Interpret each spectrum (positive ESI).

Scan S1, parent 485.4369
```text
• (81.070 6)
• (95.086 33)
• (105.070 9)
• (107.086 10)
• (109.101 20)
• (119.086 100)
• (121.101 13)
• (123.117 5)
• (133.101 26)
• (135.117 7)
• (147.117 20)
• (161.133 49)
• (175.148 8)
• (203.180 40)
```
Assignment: Formula candidates: C33H57O2+ (100% of fragment height). Assuming C33H57O2+: fragment formulas: 203.180 C15H23+, 175.148 C13H19+, 161.133 C12H17+, 147.117 C11H15+, 135.117 C10H15+, 133.101 C10H13+, 123.117 C9H15+, 121.101 C9H13+, 119.086 C9H11+, 109.101 C8H13+, 107.086 C8H11+, 105.070 C8H9+, 95.086 C7H11+, 81.070 C6H9+. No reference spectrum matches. Retention 20.4 min.

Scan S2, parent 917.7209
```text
• (79.054 4) [C6H7+]
• (81.070 13) [C6H9+]
• (95.086 14) [C7H11+]
• (121.101 4) [C9H13+]
• (244.975 4)
• (281.343 4)
• (316.764 4)
• (319.224 16) [C18H32NaO3+]
• (637.482 16)
• (684.221 4)
• (685.971 4)
• (708.730 4)
• (708.877 4)
• (917.720 100) [C57H98NaO7+ (precursor)]
```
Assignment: Best ion formula, uncertain: C57H98NaO7+. Retention 20.6 min.

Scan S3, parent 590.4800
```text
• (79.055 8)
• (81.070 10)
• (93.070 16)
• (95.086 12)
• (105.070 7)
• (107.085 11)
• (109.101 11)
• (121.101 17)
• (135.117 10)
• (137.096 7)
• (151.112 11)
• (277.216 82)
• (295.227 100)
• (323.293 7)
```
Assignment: Formula candidates: C36H64NO5+ (100% of fragment height). The first would be C36H60O5 as [M+NH4]+. Assuming C36H64NO5+: fragments: 323.293 C21H39O2+, 295.227 C18H31O3+, 277.216 C18H29O2+, 151.112 C10H15O+, 137.096 C9H13O+, 135.117 C10H15+, 121.101 C9H13+, 109.101 C8H13+, 107.085 C8H11+, 105.070 C8H9+, 95.086 C7H11+, 93.070 C7H9+, 81.070 C6H9+, 79.055 C6H7+. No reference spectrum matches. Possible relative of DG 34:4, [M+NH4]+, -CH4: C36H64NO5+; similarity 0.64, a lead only. Retention 20.6 min.

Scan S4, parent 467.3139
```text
• (75.016 2)
• (102.850 2)
• (107.086 4) [C8H11+]
• (117.071 2)
• (135.080 17) [C9H11O+]
• (163.075 64) [C10H11O2+]
• (185.057 8) [C10H10NaO2+]
• (203.068 27) [C10H12NaO3+]
• (222.899 2)
• (234.109 2)
• (268.135 2)
• (286.881 2)
• (467.313 100) [C28H44NaO4+ (precursor)]
```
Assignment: C28H44NaO4+; most likely C28H44O4 as [M+Na]+. No structure assigned. Retention 20.6 min.

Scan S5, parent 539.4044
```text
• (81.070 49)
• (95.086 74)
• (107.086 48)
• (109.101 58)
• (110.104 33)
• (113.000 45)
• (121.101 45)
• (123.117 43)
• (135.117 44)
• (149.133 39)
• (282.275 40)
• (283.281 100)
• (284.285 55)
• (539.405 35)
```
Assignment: By mass alone: 149.133 C11H17+, 135.117 C10H15+, 123.117 C9H15+, 121.101 C9H13+, 109.101 C8H13+, 107.086 C8H11+, 95.086 C7H11+, 81.070 C6H9+. No confident formula. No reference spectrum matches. Retention 20.6 min.

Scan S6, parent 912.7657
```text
• (79.054 42) [C6H7+]
• (81.070 89) [C6H9+]
• (93.070 66) [C7H9+]
• (95.086 100) [C7H11+]
• (107.085 39) [C8H11+]
• (109.101 37) [C8H13+]
• (119.086 35) [C9H11+]
• (121.101 56) [C9H13+]
• (135.117 36) [C10H15+]
• (147.117 35) [C11H15+]
• (261.221 48) [C18H29O+]
• (597.490 77) [C39H65O4+]
• (599.500 50)
• (877.728 38) [C57H97O6+ loss of H2O + NH3]
```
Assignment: C57H102NO7+; most likely C57H98O7 as [M+NH4]+. No structure assigned. Class: Glycerolipids. Retention 20.6 min.

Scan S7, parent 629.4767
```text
• (81.070 20) [C6H9+]
• (91.054 10) [C7H7+]
• (93.070 18) [C7H9+]
• (95.086 9) [C7H11+]
• (105.070 7) [C8H9+]
• (107.086 6) [C8H11+]
• (119.085 6) [C9H11+]
• (145.101 9) [C11H13+]
• (219.175 57) [C15H23O+]
• (275.201 10) [C18H27O2+]
• (337.273 32) [C21H37O3+]
• (482.415 7) [C33H54O2+•]
• (611.466 16) [C39H63O5+ loss of H2O]
• (629.474 100) [C39H65O6+ (precursor)]
```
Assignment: Best ion formula, uncertain: C39H65O6+. Retention 20.7 min.

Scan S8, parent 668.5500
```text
• (81.070 51) [C6H9+]
• (83.086 35) [C6H11+]
• (93.070 44) [C7H9+]
• (95.086 52) [C7H11+]
• (97.101 27) [C7H13+]
• (107.086 29) [C8H11+]
• (109.101 74) [C8H13+]
• (121.101 36) [C9H13+]
• (135.117 32) [C10H15+]
• (149.133 32) [C11H17+]
• (277.215 24) [C18H29O2+]
• (339.290 100) [C21H39O3+]
• (493.388 75) [C30H53O5+]
• (533.420 93)
```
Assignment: Best ion formula, uncertain: C39H74NO7+. Retention 20.7 min.

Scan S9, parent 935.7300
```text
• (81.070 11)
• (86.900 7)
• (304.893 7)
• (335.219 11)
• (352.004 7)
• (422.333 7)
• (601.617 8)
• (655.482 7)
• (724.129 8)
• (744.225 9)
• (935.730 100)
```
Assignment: Best ion formula, uncertain: C57H100NaO8+. This ion alone may not settle the call. Retention 20.7 min.

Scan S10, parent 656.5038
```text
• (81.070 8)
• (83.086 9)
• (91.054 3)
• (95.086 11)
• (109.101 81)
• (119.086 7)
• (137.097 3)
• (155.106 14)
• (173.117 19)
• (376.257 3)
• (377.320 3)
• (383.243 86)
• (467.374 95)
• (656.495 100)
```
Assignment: By mass alone: 119.086 C9H11+, 109.101 C8H13+, 95.086 C7H11+, 83.086 C6H11+, 81.070 C6H9+. No confident formula. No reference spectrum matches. Retention 20.7 min.

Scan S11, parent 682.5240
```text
• (81.070 17) [C6H9+]
• (83.086 10) [C6H11+]
• (93.070 8) [C7H9+]
• (95.085 18) [C7H11+]
• (107.086 4)
• (109.101 86) [C8H13+]
• (119.086 8) [C9H11+]
• (137.096 4)
• (155.107 11) [C9H15O2+]
• (173.117 25) [C9H17O3+]
• (265.253 8) [C18H33O+]
• (377.320 18)
• (383.243 61) [C21H35O6+]
• (493.389 100) [C30H53O5+]
```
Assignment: Best ion formula, uncertain: C39H72NO8+. Retention 20.8 min.

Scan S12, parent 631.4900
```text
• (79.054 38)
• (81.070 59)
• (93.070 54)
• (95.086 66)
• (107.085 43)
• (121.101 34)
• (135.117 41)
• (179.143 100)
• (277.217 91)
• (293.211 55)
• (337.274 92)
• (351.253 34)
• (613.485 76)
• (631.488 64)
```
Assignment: By mass alone: 135.117 C10H15+, 121.101 C9H13+, 107.085 C8H11+, 95.086 C7H11+, 93.070 C7H9+, 81.070 C6H9+, 79.054 C6H7+. Formula candidates: C34H67N2O8+ (89% of fragment height); C37H68NaO6+ (94% of fragment height). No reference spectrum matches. Retention 20.8 min.

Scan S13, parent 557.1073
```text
• (453.310 3)
• (469.093 4) [C27H17O8+ loss of C3H4O3]
• (470.101 4)
• (496.079 27) [C28H16O9+•]
• (509.287 3)
• (510.057 6)
• (511.067 4) [C28H15O10+ loss of C2H6O]
• (513.118 12) [C29H21O9+ loss of CO2]
• (524.077 7) [C29H16O10+•]
• (525.082 43) [C29H17O10+ loss of CH4O]
• (526.091 24) [C29H18O10+•]
• (539.098 57) [C30H19O10+ loss of H2O]
• (557.108 100) [C30H21O11+ (precursor)]
```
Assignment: C30H21O11+; most likely C30H20O11 as [M+H]+. No structure assigned. Retention 20.8 min.

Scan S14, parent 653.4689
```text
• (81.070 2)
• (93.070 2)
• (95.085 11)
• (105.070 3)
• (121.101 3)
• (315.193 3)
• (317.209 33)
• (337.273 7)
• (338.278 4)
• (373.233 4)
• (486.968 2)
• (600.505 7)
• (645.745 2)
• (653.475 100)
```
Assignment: By mass alone: 121.101 C9H13+, 105.070 C8H9+, 95.085 C7H11+, 93.070 C7H9+, 81.070 C6H9+. No confident formula. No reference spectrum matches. Retention 20.9 min.

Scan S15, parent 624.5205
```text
• (81.070 29) [C6H9+]
• (83.086 4) [C6H11+]
• (93.070 4)
• (95.086 34) [C7H11+]
• (97.101 5) [C7H13+]
• (109.101 20) [C8H13+]
• (121.102 9) [C9H13+]
• (123.117 11) [C9H15+]
• (135.117 4) [C10H15+]
• (147.117 5) [C11H15+]
• (217.194 4) [C16H25+]
• (327.253 29) [C19H35O4+]
• (337.273 100) [C21H37O3+]
• (589.485 38) [C37H65O5+ loss of H2O + NH3]
```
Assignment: Best ion formula, uncertain: C37H70NO6+. Retention 20.9 min.

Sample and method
Organism or sample type: Fusarium culmorum
Acquired on: Q-Exactive
Preparation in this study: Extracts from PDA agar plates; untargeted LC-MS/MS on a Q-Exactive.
Sample: treatment: monoculture; medium: PDA agar
Title: Fusarium - Serratia Interaction
Tags: Fusarium, Serratia, Microbial Interaction, Non-targted Metabolomics
